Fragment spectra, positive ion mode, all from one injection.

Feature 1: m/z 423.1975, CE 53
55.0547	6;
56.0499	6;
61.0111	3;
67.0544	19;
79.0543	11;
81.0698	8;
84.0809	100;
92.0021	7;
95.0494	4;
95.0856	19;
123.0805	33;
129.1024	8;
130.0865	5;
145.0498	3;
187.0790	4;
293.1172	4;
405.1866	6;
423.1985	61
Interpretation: Likely formula C18H34N2O5S2 ([M+H]+, ion C18H35N2O5S2+). Likely class: Carboxylic acids and derivatives. This scan alone may not settle the call. Confidence 0.75. RT 3.6 min.
Peaks: 55.0547: C4H7+; 56.0499: C3H6N+; 67.0544: C5H7+; 79.0543: C6H7+; 81.0698: C6H9+; 84.0809: C5H10N+; 95.0856: C7H11+; 123.0805: C8H11O+; 129.1024: C6H13N2O+; 130.0865: C6H12NO2+; 293.1172: C11H21N2O5S+; 423.1985: C18H35N2O5S2+ precursor

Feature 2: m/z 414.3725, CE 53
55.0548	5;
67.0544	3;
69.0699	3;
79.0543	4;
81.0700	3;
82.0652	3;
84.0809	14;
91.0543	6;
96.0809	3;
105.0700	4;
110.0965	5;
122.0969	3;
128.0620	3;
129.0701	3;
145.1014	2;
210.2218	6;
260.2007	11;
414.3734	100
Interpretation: Best ion formula, uncertain: C28H48NO+. This scan alone may not settle the call. Confidence 0.79. RT 3.7 min.
Peaks: 55.0548: C4H7+; 67.0544: C5H7+; 69.0699: C5H9+; 79.0543: C6H7+; 81.0700: C6H9+; 82.0652: C5H8N+; 84.0809: C5H10N+; 91.0543: C7H7+; 96.0809: C6H10N+; 105.0700: C8H9+; 110.0965: C7H12N+; 122.0969: C8H12N+; 128.0620: C10H8+•; 129.0701: C10H9+; 145.1014: C11H13+; 210.2218: C14H28N+; 260.2007: C17H26NO+; 414.3734: C28H48NO+ precursor

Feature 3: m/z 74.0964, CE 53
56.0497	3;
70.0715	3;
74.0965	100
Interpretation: Ion formula C4H12N+; adduct and structure open. This scan alone may not settle the call. RT 3.7 min.

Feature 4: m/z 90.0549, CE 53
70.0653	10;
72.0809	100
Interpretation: Ion formula C3H8NO2+; adduct and structure open. Some main peaks are unassigned, so the spectrum may be mixed. The spectrum may be mixed. RT 3.6 min.

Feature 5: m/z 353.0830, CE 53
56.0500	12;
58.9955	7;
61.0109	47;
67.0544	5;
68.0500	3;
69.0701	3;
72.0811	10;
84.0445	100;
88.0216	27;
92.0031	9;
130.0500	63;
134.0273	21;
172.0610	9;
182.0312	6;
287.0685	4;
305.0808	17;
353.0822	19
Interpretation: Likely formula C12H20N2O6S2 ([M+H]+, ion C12H21N2O6S2+). Likely class: Carboxylic acids and derivatives. Confidence 0.90. RT 3.6 min.
Chance of each structure for C12H20N2O6S2 [M+H]+: CSCSCC(NC(=O)CCC(NC(C)=O)C(=O)O)C(=O)O (in silico) 0.17; none of these 0.83
Peaks: 56.0500: C3H6N+; 58.9955: C2H3S+; 61.0109: C2H5S+; 67.0544: C5H7+; 72.0811: C4H10N+; 84.0445: C4H6NO+; 88.0216: C3H6NS+; 130.0500: C5H8NO3+; 134.0273: C4H8NO2S+; 172.0610: C7H10NO4+; 182.0312: C5H12NO2S2+; 305.0808: C11H17N2O6S+ loss of CH4S; 353.0822: C12H21N2O6S2+ precursor

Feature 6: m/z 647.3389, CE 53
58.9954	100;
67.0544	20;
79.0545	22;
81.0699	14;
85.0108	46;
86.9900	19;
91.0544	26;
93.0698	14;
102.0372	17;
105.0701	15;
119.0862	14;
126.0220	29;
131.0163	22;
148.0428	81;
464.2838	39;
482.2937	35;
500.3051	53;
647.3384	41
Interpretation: Fragments with one fitting formula: 105.0701 C8H9+, 93.0698 C7H9+, 91.0544 C7H7+, 81.0699 C6H9+, 79.0545 C6H7+, 67.0544 C5H7+. Possible markers: 91.0544 (benzyl or tropylium). No formula scored well. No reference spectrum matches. RT 3.7 min.

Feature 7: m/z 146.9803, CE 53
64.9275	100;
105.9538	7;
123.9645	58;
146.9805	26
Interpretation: Reads as inorganic or metal-containing ion. Confidence 0.80. RT 3.6 min.

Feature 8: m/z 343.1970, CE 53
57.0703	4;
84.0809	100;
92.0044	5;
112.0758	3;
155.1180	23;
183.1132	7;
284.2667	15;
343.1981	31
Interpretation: Best ion formula, uncertain: C15H27N4O5+. This spectrum alone may not be enough to confirm it. Confidence 0.69. The spectrum may be mixed. RT 3.7 min.
Peaks: 84.0809: C5H10N+; 155.1180: C8H15N2O+; 183.1132: C9H15N2O2+; 343.1981: C15H27N4O5+ precursor

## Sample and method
Species: Mus musculus
Acquired on: Thermo Q Exactive Orbitrap
Study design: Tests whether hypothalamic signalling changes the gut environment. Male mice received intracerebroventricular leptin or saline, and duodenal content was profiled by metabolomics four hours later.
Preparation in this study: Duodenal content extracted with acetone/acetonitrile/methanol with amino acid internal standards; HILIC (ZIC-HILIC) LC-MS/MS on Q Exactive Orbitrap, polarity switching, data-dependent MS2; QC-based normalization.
Sample metadata: material: duodenum intestinal content; time: 4 h after injection; treatment: vehicle (saline); treatment group: Vehicle
Project: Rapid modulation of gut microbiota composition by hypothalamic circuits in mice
